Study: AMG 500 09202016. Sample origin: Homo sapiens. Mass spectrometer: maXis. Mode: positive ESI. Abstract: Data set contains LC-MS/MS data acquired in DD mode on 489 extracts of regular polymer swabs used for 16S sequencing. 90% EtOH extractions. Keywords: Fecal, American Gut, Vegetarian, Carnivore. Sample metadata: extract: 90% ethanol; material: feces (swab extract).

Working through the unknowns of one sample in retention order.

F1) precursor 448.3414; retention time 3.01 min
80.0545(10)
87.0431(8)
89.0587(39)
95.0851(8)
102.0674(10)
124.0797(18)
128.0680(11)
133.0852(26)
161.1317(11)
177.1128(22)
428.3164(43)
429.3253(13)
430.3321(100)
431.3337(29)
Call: Composition C27H46NO4+; not identified further.

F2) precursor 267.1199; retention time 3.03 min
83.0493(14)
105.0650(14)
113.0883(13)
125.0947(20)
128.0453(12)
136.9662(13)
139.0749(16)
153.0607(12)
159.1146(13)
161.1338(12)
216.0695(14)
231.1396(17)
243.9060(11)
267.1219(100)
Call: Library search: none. No formula scored well. Small ions: 105.0650 C3H9N2O2+, 83.0493 C5H7O+.

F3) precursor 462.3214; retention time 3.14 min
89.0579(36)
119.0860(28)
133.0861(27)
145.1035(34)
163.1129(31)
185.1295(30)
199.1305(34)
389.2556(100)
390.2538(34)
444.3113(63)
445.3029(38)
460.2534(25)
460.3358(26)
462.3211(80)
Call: Composition C27H44NO5+; not identified further.

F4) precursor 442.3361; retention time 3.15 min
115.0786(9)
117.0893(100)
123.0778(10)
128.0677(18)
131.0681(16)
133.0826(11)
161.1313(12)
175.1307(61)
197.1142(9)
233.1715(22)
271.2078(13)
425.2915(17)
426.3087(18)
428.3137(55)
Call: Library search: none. No formula scored well.

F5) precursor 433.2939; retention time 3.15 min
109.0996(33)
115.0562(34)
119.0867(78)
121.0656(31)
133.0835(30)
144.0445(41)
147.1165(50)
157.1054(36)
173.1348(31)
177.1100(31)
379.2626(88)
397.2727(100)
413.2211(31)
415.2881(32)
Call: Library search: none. No formula scored well. Losses from the precursor: 2 H2O to 397.2727. Small ions: 147.1165 C11H15+.

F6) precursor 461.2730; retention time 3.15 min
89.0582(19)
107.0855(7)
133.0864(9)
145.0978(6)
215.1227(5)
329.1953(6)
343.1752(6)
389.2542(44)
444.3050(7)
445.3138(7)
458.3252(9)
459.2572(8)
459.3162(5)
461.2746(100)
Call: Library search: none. No formula scored well. Small ions: 107.0855 C8H11+.

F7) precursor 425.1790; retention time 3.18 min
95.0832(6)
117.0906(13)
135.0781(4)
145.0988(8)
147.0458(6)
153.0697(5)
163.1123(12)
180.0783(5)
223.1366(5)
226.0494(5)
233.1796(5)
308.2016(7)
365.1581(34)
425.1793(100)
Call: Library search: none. No formula scored well. Small ions: 153.0697 C12H9+, 117.0906 C6H13O2+.

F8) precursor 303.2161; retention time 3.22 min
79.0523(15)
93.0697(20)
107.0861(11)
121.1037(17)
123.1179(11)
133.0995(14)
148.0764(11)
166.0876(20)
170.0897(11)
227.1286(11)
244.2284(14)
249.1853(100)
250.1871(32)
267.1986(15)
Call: Composition C16H31O5+; not identified further.

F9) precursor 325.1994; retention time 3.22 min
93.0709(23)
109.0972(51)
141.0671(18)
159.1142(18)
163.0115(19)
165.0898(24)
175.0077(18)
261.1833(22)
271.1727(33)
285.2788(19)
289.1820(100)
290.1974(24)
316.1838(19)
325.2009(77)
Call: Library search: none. No formula scored well. Losses from the precursor: CH2O2 + H2O to 261.1833.

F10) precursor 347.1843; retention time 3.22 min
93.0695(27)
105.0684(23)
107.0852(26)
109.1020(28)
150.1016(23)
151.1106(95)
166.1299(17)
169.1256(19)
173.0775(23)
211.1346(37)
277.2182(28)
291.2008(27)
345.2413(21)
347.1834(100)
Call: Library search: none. No formula scored well. Small ions: 150.1016 C8H12N3+, 107.0852 C8H11+, 93.0695 C7H9+.

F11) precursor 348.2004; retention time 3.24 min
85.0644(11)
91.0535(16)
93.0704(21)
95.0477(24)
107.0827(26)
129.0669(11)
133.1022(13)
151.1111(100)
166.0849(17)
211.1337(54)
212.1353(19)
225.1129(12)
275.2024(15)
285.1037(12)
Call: Tentative composition C16H30NO7+. Another ion of the same compound would help confirm this.

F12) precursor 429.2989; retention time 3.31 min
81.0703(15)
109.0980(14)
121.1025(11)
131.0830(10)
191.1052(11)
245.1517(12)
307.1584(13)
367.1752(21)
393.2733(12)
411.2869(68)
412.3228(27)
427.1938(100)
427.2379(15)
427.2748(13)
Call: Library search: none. No formula scored well. Losses from the precursor: H2O to 411.2869.

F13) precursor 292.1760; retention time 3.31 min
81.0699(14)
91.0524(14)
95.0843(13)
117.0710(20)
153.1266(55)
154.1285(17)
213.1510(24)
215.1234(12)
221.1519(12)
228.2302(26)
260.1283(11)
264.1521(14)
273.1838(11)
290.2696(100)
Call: Tentative composition C13H26NO6+. Another ion of the same compound would help confirm this. Some main peaks are unassigned, so the spectrum may be mixed.

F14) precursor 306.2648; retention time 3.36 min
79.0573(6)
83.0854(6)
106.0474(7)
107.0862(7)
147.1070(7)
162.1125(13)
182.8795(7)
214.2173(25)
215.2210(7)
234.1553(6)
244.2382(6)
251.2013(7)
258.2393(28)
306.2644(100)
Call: Tentative composition C16H36NO4+. A better scan would help confirm this.

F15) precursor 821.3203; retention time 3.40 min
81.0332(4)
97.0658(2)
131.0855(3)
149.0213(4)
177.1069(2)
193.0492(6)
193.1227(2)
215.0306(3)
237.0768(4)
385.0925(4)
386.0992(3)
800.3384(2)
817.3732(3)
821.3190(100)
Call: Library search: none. No formula scored well. Small ions: 131.0855 C10H11+, 81.0332 C5H5O+.
